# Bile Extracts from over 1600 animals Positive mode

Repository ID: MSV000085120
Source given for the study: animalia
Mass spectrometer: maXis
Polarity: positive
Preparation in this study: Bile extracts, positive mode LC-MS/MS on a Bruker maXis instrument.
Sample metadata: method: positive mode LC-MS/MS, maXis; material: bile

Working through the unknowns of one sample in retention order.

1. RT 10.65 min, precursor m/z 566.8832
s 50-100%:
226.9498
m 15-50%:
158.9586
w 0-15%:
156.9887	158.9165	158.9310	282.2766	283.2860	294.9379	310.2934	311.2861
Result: Likely inorganic or metal-containing ion. (p = 0.80)

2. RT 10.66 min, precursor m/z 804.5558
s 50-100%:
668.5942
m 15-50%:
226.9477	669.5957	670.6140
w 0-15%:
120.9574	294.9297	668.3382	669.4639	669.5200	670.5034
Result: A weak lead: PC 38:6;O, C46H80NO9P, [M+H-H2O]+. A better scan would help confirm this. (p = 0.66).
Fragment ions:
- 669.5200 C39H74O6P+

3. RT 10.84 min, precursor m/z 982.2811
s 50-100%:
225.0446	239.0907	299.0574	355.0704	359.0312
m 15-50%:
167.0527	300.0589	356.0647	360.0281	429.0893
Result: Likely siloxane background ion. (p = 0.95)

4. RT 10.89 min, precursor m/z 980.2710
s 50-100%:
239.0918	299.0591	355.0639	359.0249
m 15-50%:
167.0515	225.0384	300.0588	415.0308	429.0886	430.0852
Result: Likely siloxane background ion. (p = 0.95)

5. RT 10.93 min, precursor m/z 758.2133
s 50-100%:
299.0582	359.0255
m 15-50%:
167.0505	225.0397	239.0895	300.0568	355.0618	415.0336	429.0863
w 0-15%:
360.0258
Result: Likely siloxane background ion. (p = 0.95)

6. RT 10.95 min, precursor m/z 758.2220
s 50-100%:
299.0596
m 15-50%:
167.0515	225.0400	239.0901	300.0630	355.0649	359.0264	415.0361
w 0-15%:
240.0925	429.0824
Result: Likely siloxane background ion. (p = 0.95)

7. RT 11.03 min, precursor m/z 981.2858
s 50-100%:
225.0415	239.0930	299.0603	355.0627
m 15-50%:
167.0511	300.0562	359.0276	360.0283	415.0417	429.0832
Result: Likely siloxane background ion. (p = 0.95)

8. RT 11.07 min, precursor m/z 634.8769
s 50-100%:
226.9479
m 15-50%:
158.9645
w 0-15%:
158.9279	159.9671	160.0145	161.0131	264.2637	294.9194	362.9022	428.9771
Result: Likely inorganic or metal-containing ion. A better scan would help confirm this. (p = 0.78)

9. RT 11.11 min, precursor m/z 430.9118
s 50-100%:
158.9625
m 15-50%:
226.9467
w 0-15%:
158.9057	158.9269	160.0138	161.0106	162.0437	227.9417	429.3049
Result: Likely inorganic or metal-containing ion. (p = 0.80)

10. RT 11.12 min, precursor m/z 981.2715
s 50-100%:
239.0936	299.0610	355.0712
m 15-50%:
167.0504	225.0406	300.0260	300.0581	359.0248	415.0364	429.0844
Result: Likely siloxane background ion. (p = 0.95)

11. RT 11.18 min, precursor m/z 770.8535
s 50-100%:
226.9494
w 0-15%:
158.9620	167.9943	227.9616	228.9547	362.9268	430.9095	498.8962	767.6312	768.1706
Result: Likely salt cluster ion: C11H7O18F6Na10+. (p = 0.90)

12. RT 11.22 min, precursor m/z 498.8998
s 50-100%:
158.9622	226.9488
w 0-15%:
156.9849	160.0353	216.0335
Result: Likely inorganic or metal-containing ion. A better scan would help confirm this. (p = 0.68)

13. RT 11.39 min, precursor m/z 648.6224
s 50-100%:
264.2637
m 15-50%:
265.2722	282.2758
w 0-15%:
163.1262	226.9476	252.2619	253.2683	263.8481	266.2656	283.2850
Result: Tentative composition C42H82NO3+. A better scan would help confirm this. Much of the strong signal is not assigned to this ion.

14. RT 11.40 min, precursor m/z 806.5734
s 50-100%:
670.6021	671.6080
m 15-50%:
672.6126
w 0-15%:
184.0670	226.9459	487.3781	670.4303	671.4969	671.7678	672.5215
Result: A weak lead: PC 38:6, C46H80NO8P, [M+H]+. A better scan would help confirm this. (p = 0.58)

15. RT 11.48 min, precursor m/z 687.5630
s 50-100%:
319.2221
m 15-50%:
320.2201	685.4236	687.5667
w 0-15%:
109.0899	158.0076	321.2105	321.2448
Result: Likely the lipid CE 18:2;O (C45H76O3, [M+Na]+). (p = 0.79).
Fragment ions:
- 319.2221 C18H32NaO3+
- 321.2448 C20H33O3+
- 687.5667 C45H76NaO3+ (precursor)
